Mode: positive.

{"spectrum_id": 1, "pepmass": 176.0913, "z": "1+", "msms": [[60.0561, 14], [70.0655, 77, "C4H8N+"], [72.0811, 11, "C4H10N+"], [73.0287, 9, "C3H5O2+"], [86.0601, 8, "C4H8NO+"], [87.0441, 16, "C4H7O2+"], [98.0601, 18, "C5H8NO+"], [112.0757, 9, "C6H10NO+"], [113.0709, 66], [114.0550, 12, "C5H8NO2+"], [115.0866, 23], [116.0706, 39, "C5H10NO2+"], [130.0864, 13, "C6H12NO2+"], [143.0190, 8], [158.0813, 19, "C7H12NO3+"], [159.0764, 100], [160.0802, 8], [176.0913, 23, "C7H14NO4+ precursor"]]}
C7H14NO4+; most likely C7H13NO4 as [M+H]+. No structure assigned. Confidence 0.97. Retention 0.3 min.
Chance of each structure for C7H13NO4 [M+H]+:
- CC(CC(=O)O)NC(C)C(=O)O: 0.24
- Spermidic acid, O=C(O)CCCNCCC(=O)O: 0.11
- not listed: 0.65

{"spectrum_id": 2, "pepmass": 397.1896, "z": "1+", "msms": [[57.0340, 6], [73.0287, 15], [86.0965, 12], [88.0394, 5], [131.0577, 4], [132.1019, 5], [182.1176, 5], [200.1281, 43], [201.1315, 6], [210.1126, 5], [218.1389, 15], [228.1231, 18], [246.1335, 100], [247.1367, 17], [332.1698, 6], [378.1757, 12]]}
Small ions: 88.0394 C3H6NO2+, 86.0965 C5H12N+, 73.0287 C3H5O2+, 57.0340 C3H5O+. Candidate ion formulas, none certain: C18H29N4O4S+ 0.14. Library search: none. Retention 0.5 min.

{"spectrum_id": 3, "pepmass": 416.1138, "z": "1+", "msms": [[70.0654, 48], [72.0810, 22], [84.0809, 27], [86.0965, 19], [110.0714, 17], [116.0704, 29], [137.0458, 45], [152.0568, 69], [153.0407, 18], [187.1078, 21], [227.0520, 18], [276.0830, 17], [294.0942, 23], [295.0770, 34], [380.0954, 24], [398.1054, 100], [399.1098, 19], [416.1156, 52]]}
Neutral losses: H2O to 398.1054. Small ions: 116.0704 C5H10NO2+, 86.0965 C5H12N+, 84.0809 C5H10N+, 72.0810 C4H10N+, 70.0654 C4H8N+. Often a marker: 86.0965 (leucine or isoleucine immonium), 84.0809 (lysine or pipecolate immonium), 70.0654 (proline immonium); isomers are possible. No formula scored well. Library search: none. Retention 0.5 min.

{"spectrum_id": 4, "pepmass": 216.1016, "z": "1+", "msms": [[70.0656, 12, "C4H8N+"], [72.0811, 10], [84.0807, 11, "C5H10N+"], [86.0966, 10], [96.0444, 22, "C5H6NO+"], [114.0377, 5], [116.0703, 12, "C5H10NO2+"], [121.0648, 100, "C8H9O+"], [122.0680, 9], [155.0704, 8], [157.0258, 6], [170.0812, 8], [198.0761, 20], [199.0540, 7], [216.1021, 18, "C13H14NO2+ precursor"]]}
C13H14NO2+; most likely C13H13NO2 as [M+H]+. No structure assigned. Confidence 0.82. Retention 0.8 min.

{"spectrum_id": 5, "pepmass": 553.2285, "z": "1+", "msms": [[72.0852, 6], [84.0446, 23, "C4H6NO+"], [98.0601, 9, "C5H8NO+"], [108.0443, 8, "C6H6NO+"], [109.0281, 24, "C6H5O2+"], [123.0453, 6], [126.0551, 80, "C6H8NO2+"], [129.9965, 6], [138.0548, 100, "C7H8NO2+"], [144.0655, 7, "C6H10NO3+"], [150.0552, 25, "C8H8NO2+"], [150.9176, 7], [168.0655, 87, "C8H10NO3+"], [186.0762, 25, "C8H12NO4+"], [204.0868, 38, "C8H14NO5+"], [210.0755, 6, "C10H12NO4+"], [224.0911, 6, "C11H14NO4+"], [302.7132, 6]]}
C22H37N2O14+; most likely C22H36N2O14 as [M+H]+. No structure assigned. Likely class: Organooxygen compounds. Confidence 0.79. Retention 0.8 min.
Chance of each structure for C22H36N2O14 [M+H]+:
- COC(=O)C(C)OC1C(NC(C)=O)C(O)OC(COC(C)=O)C1OC1OC(CO)C(O)C(O)C1NC(C)=O (in silico): 0.15
- not listed: 0.85

{"spectrum_id": 6, "pepmass": 288.1069, "z": "1+", "msms": [[70.0655, 18, "C4H8N+"], [72.0810, 16, "C4H10N+"], [81.0337, 37, "C5H5O+"], [84.0809, 28, "C5H10N+"], [86.0966, 18, "C5H12N+"], [90.9769, 18], [105.0697, 11, "C8H9+"], [108.0445, 20, "C6H6NO+"], [109.0285, 67, "C6H5O2+"], [116.0704, 13, "C5H10NO2+"], [126.0548, 16, "C6H8NO2+"], [129.1021, 12], [130.0865, 12, "C6H12NO2+"], [138.0546, 18, "C7H8NO2+"], [150.0550, 100, "C8H8NO2+"], [168.0654, 22, "C8H10NO3+"], [210.0758, 13, "C10H12NO4+"], [237.9089, 10]]}
Tentative composition C12H18NO7+. Confidence 0.78. Retention 0.9 min.
Chance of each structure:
- CC(=O)OCC1OC2OC(C)=NC2C(O)C1OC(C)=O as [M+H]+: 0.11
- CC(=O)NC1C(O)OC(COC(C)=O)C(OC(C)=O)C1O as [M+H-H2O]+ (in silico): 0.05
- CC(=O)NC1C2OCC(O2)C(OC(C)=O)C1OC(C)=O as [M+H]+: 0.03
- not listed: 0.81

{"spectrum_id": 7, "pepmass": 210.0763, "z": "1+", "msms": [[70.0654, 16, "C4H8N+"], [81.0336, 28, "C5H5O+"], [84.0809, 25], [86.0965, 21], [97.0284, 16, "C5H5O2+"], [105.0336, 52, "C7H5O+"], [109.0282, 9, "C6H5O2+"], [120.0810, 9, "C8H10N+"], [131.0858, 9], [148.1127, 10], [149.0598, 100, "C9H9O2+"], [150.0550, 67, "C8H8NO2+"], [164.1068, 8], [167.0704, 8, "C9H11O3+"], [168.0648, 33, "C8H10NO3+"], [177.0545, 18], [186.9655, 16], [192.1017, 36]]}
C10H12NO4+; most likely C10H11NO4 as [M+H]+. No structure assigned. Confidence 0.73. Retention 0.9 min.

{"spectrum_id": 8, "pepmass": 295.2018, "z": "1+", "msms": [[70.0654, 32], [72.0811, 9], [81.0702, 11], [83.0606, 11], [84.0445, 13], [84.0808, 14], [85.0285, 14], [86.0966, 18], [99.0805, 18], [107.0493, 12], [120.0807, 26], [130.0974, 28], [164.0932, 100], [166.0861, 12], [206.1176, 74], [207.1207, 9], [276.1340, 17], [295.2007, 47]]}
Small ions: 120.0807 C8H10N+, 86.0966 C5H12N+, 85.0285 C4H5O2+, 84.0808 C5H10N+, 84.0445 C4H6NO+, 83.0606 C4H7N2+, 81.0702 C6H9+, 72.0811 C4H10N+, 70.0654 C4H8N+. Often a marker: 120.0807 (phenylalanine immonium), 86.0966 (leucine or isoleucine immonium), 70.0654 (proline immonium); isomers are possible. No formula scored well. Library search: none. Retention 1.0 min.

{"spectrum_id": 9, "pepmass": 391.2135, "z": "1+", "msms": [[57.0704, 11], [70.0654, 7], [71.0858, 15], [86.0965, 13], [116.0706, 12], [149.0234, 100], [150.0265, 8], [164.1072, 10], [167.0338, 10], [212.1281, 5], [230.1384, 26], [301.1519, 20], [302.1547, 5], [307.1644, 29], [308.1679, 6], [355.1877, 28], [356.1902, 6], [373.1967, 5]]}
Small ions: 116.0706 C5H10NO2+, 86.0965 C5H12N+, 71.0858 C5H11+, 70.0654 C4H8N+, 57.0704 C4H9+. No formula scored well. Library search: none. Retention 1.1 min.

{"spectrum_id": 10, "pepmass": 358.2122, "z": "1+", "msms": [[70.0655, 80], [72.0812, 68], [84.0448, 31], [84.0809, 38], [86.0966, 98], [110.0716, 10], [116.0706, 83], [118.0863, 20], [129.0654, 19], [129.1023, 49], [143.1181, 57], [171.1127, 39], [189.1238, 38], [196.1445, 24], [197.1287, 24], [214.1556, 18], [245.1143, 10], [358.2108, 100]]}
Candidate ion formulas, none certain: C20H28N3O3+ 0.56. Top candidate: [M+H]+ of C20H27N3O3. Assuming C20H28N3O3+: assigned ions: 214.1556 C10H20N3O2+, 197.1287 C10H17N2O2+, 196.1445 C10H18N3O+, 189.1238 C8H17N2O3+, 171.1127 C8H15N2O2+, 143.1181 C7H15N2O+, 129.1023 C6H13N2O+, 129.0654 C5H9N2O2+, 118.0863 C5H12NO2+, 116.0706 C5H10NO2+, 110.0716 C5H8N3+, 86.0966 C5H12N+, 84.0809 C5H10N+, 84.0448 C4H6NO+, 72.0812 C4H10N+, 70.0655 C4H8N+. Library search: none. Retention 1.5 min.

{"spectrum_id": 11, "pepmass": 367.2023, "z": "1+", "msms": [[70.0655, 21, "C4H8N+"], [72.0811, 64, "C4H10N+"], [84.0446, 11, "C4H6NO+"], [84.0811, 20, "C5H10N+"], [86.0966, 38, "C5H12N+"], [110.0714, 9], [116.0705, 11, "C5H10NO2+"], [120.0808, 100, "C8H10N+"], [121.0842, 11], [129.1022, 12, "C6H13N2O+"], [130.0863, 11, "C6H12NO2+"], [136.0758, 23, "C8H10NO+"], [219.1495, 46, "C13H19N2O+"], [220.1532, 7], [247.1441, 8, "C14H19N2O2+"], [249.1234, 12, "C13H17N2O3+"], [249.1596, 9, "C14H21N2O2+"], [267.1330, 9]]}
Tentative composition C22H27N2O3+. Confidence 0.57. Retention 1.5 min.

{"spectrum_id": 12, "pepmass": 411.1336, "z": "1+", "msms": [[70.0654, 47, "C4H8N+"], [72.0812, 59, "C4H10N+"], [84.0810, 27, "C5H10N+"], [86.0963, 39, "C5H12N+"], [94.0650, 18, "C6H8N+"], [108.0444, 31, "C6H6NO+"], [116.0707, 24, "C5H10NO2+"], [120.0807, 9, "C8H10N+"], [124.0396, 16, "C6H6NO2+"], [124.0870, 30, "C6H10N3+"], [129.1022, 18, "C6H13N2O+"], [136.0761, 16, "C8H10NO+"], [159.1127, 24, "C7H15N2O2+"], [162.0554, 15, "C9H8NO2+"], [204.0438, 58], [213.1235, 43, "C10H17N2O3+"], [288.0532, 8, "C11H14NO6S+"], [411.1332, 100, "C17H23N4O6S+ precursor"]]}
C17H23N4O6S+; most likely C17H22N4O6S as [M+H]+. No structure assigned. Likely class: Benzene and substituted derivatives. This scan alone may not settle the call. Confidence 0.77. Retention 1.6 min.

{"spectrum_id": 13, "pepmass": 256.1165, "z": "1+", "msms": [[70.0655, 7, "C4H8N+"], [72.0811, 5, "C4H10N+"], [84.0809, 4, "C5H10N+"], [86.0965, 7, "C5H12N+"], [89.0597, 4, "C4H9O2+"], [100.0758, 3, "C5H10NO+"], [110.0712, 2], [112.1121, 2, "C7H14N+"], [116.0708, 5, "C5H10NO2+"], [129.1025, 2], [162.0550, 12], [210.1122, 5], [218.1178, 5], [221.0221, 4], [235.0206, 3], [238.1058, 4, "C10H17NNaO4+"], [239.0827, 4], [256.1157, 100, "C10H19NNaO5+ precursor"]]}
Tentative composition C10H19NNaO5+. This scan alone may not settle the call. Confidence 0.68. Retention 1.6 min.
Chance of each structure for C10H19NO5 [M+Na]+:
- Hopantenic acid, CC(C)(CO)C(O)C(=O)NCCCC(=O)O: 0.29
- not listed: 0.71

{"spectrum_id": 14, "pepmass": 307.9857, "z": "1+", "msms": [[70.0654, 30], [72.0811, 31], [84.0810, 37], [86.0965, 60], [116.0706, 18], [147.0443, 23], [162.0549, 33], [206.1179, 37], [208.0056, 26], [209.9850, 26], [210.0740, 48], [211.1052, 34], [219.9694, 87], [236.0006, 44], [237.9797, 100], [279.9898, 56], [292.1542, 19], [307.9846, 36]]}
Probably not a sample metabolite as such: iron adduct ion, FeC11H10NO6+. Confidence 0.86. Retention 1.6 min.

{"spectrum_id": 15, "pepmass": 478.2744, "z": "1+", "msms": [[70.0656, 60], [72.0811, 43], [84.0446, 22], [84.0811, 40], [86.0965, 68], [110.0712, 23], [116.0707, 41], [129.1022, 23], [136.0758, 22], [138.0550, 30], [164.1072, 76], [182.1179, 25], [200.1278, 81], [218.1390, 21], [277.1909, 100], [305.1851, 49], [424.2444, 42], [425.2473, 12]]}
Neutral losses: 3 H2O to 424.2444. Small ions: 116.0707 C5H10NO2+, 86.0965 C5H12N+, 84.0811 C5H10N+, 84.0446 C4H6NO+, 72.0811 C4H10N+, 70.0656 C4H8N+. Often a marker: 86.0965 (leucine or isoleucine immonium), 84.0811 (lysine or pipecolate immonium), 84.0446 (glutamate or glutamine fragment); isomers are possible. No formula scored well. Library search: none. Retention 1.7 min.

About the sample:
Organism or sample type: Mus musculus
MS platform: Q Exactive
Material: feces
Method: C18 UHPLC, Q Exactive, positive mode
Strain: C57BL/6N
Data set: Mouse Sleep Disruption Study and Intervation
